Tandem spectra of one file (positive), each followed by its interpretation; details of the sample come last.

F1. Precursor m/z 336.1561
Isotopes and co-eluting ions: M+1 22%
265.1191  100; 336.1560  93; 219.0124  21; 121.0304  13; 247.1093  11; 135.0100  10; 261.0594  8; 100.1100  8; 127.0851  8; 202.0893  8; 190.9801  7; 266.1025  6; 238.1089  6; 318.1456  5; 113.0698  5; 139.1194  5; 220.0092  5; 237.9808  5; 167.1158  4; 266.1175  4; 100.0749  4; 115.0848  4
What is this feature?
Formula candidates: C13H26N3O5S+, score 0.68. The first would be C13H25N3O5S as [M+H]+. Under C13H26N3O5S+: fragments: 318.1456 C13H24N3O4S+, 266.1025 C10H20NO5S+, 265.1191 C10H21N2O4S+, 247.1093 C10H19N2O3S+, 238.1089 C9H20NO4S+, 167.1158 C9H15N2O+, 135.0100 C4H7O3S+, 127.0851 C6H11N2O+, 121.0304 C4H9O2S+, 115.0848 C5H11N2O+, 113.0698 C5H9N2O+, 100.0749 C5H10NO+. RT 688 s. Energy setting: 24.

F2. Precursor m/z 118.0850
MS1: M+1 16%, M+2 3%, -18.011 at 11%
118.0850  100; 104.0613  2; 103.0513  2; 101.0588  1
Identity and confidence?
Ion formula C5H12NO2+; adduct and structure open. A better scan would help confirm this. RT 689 s. Energy setting: 7.

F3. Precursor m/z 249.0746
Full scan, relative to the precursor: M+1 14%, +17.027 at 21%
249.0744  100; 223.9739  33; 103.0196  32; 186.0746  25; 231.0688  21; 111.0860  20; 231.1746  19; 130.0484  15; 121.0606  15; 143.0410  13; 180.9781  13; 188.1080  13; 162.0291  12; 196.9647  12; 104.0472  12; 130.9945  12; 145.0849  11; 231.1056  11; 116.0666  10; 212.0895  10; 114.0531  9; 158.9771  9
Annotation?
Small ions: 130.0484 C5H8NO3+. RT 692 s. Energy setting: 17.

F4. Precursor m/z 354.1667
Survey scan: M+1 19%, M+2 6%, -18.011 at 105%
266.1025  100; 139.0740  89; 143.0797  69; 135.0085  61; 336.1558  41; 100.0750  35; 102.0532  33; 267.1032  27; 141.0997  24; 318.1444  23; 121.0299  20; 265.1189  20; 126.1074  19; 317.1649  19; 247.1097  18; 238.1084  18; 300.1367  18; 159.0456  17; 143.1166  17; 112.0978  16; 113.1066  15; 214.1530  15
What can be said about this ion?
Precursor loses H2O to 336.1558, 2 H2O to 318.1444. Small ions: 143.1166 C7H15N2O+, 143.0797 C6H11N2O2+, 139.0740 C8H11O2+, 113.1066 C6H13N2+, 100.0750 C5H10NO+. RT 693 s. Energy setting: 26.

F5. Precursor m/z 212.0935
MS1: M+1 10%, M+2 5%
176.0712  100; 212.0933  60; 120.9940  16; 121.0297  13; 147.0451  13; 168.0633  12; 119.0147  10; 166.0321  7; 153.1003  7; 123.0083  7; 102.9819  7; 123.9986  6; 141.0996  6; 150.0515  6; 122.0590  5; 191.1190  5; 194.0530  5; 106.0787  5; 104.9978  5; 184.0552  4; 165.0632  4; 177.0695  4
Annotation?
Precursor loses 2 H2O to 176.0712, C3H9NO2 to 121.0297. RT 695 s. Energy setting: 14.5.

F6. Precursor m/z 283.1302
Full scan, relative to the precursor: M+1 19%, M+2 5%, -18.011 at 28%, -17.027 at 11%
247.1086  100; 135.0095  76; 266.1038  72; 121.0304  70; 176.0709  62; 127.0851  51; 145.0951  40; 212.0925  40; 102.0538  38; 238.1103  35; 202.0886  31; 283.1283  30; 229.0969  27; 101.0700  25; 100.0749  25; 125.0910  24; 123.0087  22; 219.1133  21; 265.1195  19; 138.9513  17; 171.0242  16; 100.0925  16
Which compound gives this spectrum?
Ion C10H23N2O5S+, likely [M+H]+ of C10H22N2O5S; structure open. RT 695 s. Energy setting: 20.
Peak assignments: 100.0749: C5H10NO+ | 101.0700: C4H9N2O+ | 102.0538: C4H8NO2+ | 121.0304: C4H9O2S+ | 127.0851: C6H11N2O+ | 135.0095: C4H7O3S+ | 145.0951: C6H13N2O2+ | 202.0886: C9H16NO2S+ (loss of CH7NO3) | 212.0925: C7H18NO4S+ (loss of C3H5NO) | 219.1133: C9H19N2O2S+ (loss of CH2O2 + H2O) | 247.1086: C10H19N2O3S+ (loss of 2 H2O) | 265.1195: C10H21N2O4S+ (loss of H2O) | 266.1038: C10H20NO5S+ (loss of NH3) | 283.1283: C10H23N2O5S+ (precursor)

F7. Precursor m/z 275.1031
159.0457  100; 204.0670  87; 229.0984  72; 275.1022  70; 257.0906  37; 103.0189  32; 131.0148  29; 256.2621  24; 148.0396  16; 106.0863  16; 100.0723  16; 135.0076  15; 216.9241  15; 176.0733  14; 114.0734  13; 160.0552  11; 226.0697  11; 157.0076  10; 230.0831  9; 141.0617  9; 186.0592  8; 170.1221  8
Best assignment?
Precursor loses CH2O2 to 229.0984. RT 696 s. Energy setting: 20.

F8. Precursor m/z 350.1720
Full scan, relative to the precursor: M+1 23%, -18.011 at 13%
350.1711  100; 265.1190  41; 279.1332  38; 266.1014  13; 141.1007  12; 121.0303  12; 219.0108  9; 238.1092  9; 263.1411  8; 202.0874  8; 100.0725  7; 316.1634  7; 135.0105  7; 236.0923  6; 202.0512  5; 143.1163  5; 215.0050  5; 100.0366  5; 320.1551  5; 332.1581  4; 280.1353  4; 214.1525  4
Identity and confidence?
Small ions: 143.1163 C7H15N2O+, 141.1007 C7H13N2O+. RT 699 s. Energy setting: 26.

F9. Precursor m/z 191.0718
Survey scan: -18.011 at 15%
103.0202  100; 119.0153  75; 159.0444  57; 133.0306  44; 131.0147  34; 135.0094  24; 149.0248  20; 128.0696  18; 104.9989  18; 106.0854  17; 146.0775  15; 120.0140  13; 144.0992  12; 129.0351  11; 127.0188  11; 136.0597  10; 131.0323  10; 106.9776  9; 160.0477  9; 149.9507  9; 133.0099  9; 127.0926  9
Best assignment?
Precursor loses CH4O to 159.0444, C3H6 to 149.0248, C4H8 to 135.0094. Small ions: 128.0696 C6H10NO2+. RT 700 s. Energy setting: 13.

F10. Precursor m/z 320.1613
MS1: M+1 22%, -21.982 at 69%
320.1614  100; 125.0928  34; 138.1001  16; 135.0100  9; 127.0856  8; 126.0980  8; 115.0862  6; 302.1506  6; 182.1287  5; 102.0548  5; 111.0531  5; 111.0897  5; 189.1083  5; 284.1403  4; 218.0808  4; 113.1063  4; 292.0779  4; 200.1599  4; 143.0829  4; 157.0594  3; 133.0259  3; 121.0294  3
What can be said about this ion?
Precursor loses H2O to 302.1506, 2 H2O to 284.1403. Small ions: 157.0594 C6H9N2O3+, 127.0856 C6H11N2O+, 113.1063 C6H13N2+. RT 704 s. Energy setting: 23.

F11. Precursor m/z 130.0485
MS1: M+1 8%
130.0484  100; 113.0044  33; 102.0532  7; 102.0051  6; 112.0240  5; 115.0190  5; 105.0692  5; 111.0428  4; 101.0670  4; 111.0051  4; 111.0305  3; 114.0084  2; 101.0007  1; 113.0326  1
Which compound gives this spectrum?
Ion formula C5H8NO3+; adduct and structure open. A better scan would help confirm this. RT 704 s. Energy setting: 8.

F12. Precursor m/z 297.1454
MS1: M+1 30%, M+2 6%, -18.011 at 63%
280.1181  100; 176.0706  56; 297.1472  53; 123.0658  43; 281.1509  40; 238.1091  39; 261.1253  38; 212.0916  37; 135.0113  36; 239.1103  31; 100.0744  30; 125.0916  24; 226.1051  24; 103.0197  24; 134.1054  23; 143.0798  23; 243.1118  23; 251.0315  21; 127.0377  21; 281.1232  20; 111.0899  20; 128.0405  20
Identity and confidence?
Precursor loses NH3 to 280.1181. Small ions: 127.0377 C6H7O3+, 123.0658 C5H7N4+, 100.0744 C5H10NO+. RT 707 s. Energy setting: 21.

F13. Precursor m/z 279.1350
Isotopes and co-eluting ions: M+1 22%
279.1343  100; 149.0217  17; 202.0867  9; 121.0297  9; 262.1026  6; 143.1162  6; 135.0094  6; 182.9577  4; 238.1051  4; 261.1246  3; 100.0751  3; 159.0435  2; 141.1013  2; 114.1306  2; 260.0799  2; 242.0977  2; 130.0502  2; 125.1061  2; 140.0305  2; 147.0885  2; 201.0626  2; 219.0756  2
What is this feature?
Precursor loses H2O to 261.1246. Small ions: 143.1162 C7H15N2O+, 125.1061 C7H13N2+, 100.0751 C5H10NO+. RT 707 s. Energy setting: 20.

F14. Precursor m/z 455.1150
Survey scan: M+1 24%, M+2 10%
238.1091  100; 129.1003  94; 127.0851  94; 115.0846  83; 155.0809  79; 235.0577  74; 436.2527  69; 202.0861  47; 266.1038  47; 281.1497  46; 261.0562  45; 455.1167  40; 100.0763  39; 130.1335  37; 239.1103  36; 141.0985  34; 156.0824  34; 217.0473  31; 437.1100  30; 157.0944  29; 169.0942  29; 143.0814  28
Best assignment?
Small ions: 127.0851 C6H11N2O+. RT 710 s. Energy setting: 34.

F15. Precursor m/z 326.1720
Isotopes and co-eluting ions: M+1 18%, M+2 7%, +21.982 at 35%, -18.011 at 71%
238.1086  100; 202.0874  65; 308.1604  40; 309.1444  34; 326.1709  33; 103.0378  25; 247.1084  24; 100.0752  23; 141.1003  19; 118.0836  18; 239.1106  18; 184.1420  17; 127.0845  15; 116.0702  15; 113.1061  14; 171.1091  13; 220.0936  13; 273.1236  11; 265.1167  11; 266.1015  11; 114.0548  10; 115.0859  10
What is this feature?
Precursor loses NH3 to 309.1444, H2O to 308.1604. Formula candidates: C12H28N3O5S+, score 0.81. The first would be C12H27N3O5S as [M+H]+. Under C12H28N3O5S+: fragment formulas: 309.1444 C12H25N2O5S+, 308.1604 C12H26N3O4S+, 273.1236 C12H21N2O3S+, 247.1084 C10H19N2O3S+, 238.1086 C9H20NO4S+, 202.0874 C9H16NO2S+, 184.1420 C9H18N3O+, 141.1003 C7H13N2O+, 127.0845 C6H11N2O+, 116.0702 C5H10NO2+, 115.0859 C5H11N2O+, 114.0548 C5H8NO2+, 113.1061 C6H13N2+, 103.0378 C4H7O3+, 100.0752 C5H10NO+. RT 711 s. Energy setting: 24.

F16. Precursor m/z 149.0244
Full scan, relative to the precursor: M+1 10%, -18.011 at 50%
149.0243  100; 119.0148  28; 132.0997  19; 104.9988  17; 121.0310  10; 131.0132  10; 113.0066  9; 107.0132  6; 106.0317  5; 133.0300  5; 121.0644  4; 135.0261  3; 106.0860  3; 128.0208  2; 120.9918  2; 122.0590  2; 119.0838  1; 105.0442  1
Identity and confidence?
Precursor loses H2O to 131.0132, CH2O to 119.0148, C2H2O to 107.0132. RT 714 s. Energy setting: 9.

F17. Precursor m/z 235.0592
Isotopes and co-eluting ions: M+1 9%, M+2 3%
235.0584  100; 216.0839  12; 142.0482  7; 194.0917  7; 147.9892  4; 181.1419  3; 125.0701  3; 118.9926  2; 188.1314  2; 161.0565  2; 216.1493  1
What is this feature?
Small ions: 142.0482 C6H8NO3+, 125.0701 C6H9N2O+. RT 717 s. Energy setting: 16.

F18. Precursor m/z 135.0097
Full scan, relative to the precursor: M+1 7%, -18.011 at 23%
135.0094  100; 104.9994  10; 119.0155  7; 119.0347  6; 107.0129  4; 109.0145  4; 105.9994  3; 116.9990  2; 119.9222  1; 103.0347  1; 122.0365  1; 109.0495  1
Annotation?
Precursor loses H2O to 116.9990, CH2O to 104.9994. RT 718 s. Energy setting: 8.

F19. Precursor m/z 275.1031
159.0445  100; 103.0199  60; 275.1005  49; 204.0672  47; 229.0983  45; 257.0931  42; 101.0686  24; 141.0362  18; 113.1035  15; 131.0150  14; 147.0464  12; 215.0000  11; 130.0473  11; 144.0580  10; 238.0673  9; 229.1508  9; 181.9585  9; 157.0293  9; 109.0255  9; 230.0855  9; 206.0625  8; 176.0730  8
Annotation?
Precursor loses CH2O2 to 229.0983. RT 718 s. Energy setting: 20.

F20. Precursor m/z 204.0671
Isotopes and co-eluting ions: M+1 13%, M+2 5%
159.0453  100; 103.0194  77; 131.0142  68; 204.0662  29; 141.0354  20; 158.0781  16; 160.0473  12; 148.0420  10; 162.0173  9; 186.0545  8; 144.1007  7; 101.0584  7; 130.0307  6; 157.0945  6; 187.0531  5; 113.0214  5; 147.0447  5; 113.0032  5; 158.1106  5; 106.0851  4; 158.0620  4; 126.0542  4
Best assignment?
Precursor loses CH3NO to 159.0453. Small ions: 144.1007 C7H14NO2+, 101.0584 C5H9O2+. RT 718 s. Energy setting: 14.

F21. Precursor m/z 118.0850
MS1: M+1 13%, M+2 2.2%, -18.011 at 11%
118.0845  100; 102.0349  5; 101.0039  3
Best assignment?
Ion formula probably C5H12NO2+. A better scan would help confirm this. RT 721 s. Energy setting: 7.

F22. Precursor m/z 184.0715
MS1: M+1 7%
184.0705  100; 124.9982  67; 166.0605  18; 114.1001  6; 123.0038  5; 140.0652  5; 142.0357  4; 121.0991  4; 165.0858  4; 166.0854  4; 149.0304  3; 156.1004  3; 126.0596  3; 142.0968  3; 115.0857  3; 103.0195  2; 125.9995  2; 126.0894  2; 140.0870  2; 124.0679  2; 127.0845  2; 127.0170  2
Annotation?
Ion formula C5H15NO4P+; adduct and structure open. A better scan would help confirm this. RT 725 s. Energy setting: 12.
Peak assignments: 124.9982: C2H6O4P+ (loss of C3H9N) | 166.0605: C5H13NO3P+ (loss of H2O) | 184.0705: C5H15NO4P+ (precursor)

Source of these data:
Organism: Homo sapiens
Mass spectrometer: Agilent 6550 QTOF
Material: follicular fluid
Method: HILIC positive mode
Clinical group: unexplained infertility
Sample: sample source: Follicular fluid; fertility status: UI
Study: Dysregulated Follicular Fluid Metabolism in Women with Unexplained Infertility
